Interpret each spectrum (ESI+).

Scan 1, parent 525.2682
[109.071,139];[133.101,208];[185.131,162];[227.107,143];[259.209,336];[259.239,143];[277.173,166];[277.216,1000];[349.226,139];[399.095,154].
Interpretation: Small ions: 133.101 C10H13+. Eluted at 284 s.

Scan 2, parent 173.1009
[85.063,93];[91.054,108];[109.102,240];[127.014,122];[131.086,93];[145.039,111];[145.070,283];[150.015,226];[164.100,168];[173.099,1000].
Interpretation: Small ions: 109.102 C8H13+. Eluted at 133 s.

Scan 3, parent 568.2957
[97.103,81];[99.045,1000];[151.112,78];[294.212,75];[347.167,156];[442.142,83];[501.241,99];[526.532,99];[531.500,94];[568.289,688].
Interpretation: Small ions: 99.045 C5H7O2+. Eluted at 270 s.

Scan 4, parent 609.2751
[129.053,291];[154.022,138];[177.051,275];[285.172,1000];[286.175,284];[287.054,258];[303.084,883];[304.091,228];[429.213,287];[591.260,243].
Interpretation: Mass differences fit H2O to 591.260, C6H12O6 to 429.213, C12H20O10 to 285.172. Eluted at 129 s.

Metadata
Organism or sample type: Citrus sinensis
Acquired on: maXis 4G
Material: leaf
Extract: ethanol (100%)
Data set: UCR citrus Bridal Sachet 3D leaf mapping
Keywords: citrus, orange, HLB, greening, leaf
